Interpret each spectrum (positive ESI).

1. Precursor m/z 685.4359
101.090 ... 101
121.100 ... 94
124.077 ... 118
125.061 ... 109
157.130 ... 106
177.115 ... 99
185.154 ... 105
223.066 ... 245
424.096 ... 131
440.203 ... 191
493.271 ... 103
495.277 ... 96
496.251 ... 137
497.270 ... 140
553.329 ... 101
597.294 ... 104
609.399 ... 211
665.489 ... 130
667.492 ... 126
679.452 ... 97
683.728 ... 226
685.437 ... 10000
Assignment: Ion formula probably C42H63NaO4P+. Another ion of the same compound would help confirm this. tR 13.4 min.

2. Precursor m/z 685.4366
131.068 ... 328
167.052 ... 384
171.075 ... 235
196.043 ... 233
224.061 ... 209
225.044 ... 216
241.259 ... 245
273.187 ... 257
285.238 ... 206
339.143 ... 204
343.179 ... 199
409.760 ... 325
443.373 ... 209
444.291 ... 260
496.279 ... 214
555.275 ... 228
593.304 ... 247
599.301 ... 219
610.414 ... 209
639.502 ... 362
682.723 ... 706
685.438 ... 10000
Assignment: Ion formula probably C42H63NaO4P+. Another ion of the same compound would help confirm this. tR 13.4 min.

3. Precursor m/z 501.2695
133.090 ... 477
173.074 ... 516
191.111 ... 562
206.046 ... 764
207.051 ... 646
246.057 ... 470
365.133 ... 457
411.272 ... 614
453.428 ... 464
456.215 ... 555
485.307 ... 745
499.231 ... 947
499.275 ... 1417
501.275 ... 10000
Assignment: Ion formula probably C27H33N8O2+. This scan alone may not settle the call. tR 13.6 min.

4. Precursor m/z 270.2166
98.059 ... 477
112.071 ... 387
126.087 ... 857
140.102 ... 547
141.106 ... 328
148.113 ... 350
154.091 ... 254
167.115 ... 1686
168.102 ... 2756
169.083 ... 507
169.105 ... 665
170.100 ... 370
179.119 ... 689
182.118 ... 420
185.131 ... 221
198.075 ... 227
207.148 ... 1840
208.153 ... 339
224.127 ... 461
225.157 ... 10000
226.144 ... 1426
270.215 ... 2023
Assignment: Ion formula probably C14H28N3O2+. This scan alone may not settle the call. tR 12.4 min.
Assigned peaks: 98.059 C5H8NO+; 168.102 C9H14NO2+; 182.118 C10H16NO2+; 207.148 C12H19N2O+; 225.157 C12H21N2O2+; 270.215 precursor

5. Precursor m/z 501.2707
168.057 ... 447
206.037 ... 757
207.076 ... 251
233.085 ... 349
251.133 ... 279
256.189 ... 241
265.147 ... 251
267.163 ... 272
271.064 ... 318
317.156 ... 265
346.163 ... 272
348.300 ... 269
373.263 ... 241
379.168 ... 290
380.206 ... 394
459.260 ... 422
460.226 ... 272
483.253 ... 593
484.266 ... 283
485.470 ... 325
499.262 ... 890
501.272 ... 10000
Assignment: Ion formula probably C27H33N8O2+. tR 13.0 min.
Assigned peaks: 256.189 C10H22N7O+; 265.147 C16H17N4+; 267.163 C16H19N4+; 380.206 C21H26N5O2+; 459.260 C25H31N8O+; 501.272 precursor

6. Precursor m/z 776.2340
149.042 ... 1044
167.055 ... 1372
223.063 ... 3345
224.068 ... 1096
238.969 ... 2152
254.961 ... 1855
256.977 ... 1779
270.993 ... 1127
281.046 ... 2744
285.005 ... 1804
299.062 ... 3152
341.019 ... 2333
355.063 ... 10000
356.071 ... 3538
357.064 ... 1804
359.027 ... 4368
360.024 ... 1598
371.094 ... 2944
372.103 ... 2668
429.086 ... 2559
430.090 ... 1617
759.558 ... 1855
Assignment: Reads as siloxane background ion. tR 12.8 min.

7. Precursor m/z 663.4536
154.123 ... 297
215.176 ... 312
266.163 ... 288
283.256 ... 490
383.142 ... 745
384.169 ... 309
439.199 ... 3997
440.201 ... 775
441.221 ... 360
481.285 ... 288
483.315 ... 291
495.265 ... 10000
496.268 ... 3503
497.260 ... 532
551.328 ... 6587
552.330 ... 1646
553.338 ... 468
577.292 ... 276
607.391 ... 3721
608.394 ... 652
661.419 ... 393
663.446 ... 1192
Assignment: [M+H]+ of C42H63O4P; a weak lead is Tris(2,4-di-tert-butylphenyl)phosphate, CC(C)(C)c1ccc(OP(=O)(Oc2ccc(C(C)(C)C)cc2C(C)(C)C)Oc2ccc(C(C)(C)C)cc2C(C)(C)C)c(C(C)(C)C)c1 or something close to it. Another ion of the same compound would help confirm this. tR 13.5 min.
Assigned peaks: 383.142 C22H24O4P+; 439.199 C26H32O4P+; 495.265 C30H40O4P+; 551.328 C34H48O4P+; 553.338 C34H50O4P+; 607.391 C38H56O4P+; 663.446 precursor

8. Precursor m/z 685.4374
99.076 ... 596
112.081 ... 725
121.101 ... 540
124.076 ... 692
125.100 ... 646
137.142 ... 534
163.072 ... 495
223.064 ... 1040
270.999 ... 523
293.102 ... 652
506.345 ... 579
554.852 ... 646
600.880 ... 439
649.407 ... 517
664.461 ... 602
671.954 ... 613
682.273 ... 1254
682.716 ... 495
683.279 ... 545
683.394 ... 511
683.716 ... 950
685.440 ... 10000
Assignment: Ion formula probably C42H63NaO4P+. Another ion of the same compound would help confirm this. tR 13.4 min.

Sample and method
Organism or sample type: Pseudoalteromonas sp. with Escherichia coli
Acquired on: maXis
Sample metadata: medium: M1 agar; treatment: co-culture with Escherichia coli; strain: CO348; extract: ethyl acetate
Title: Pseudoalteromonas sp. genome mining.
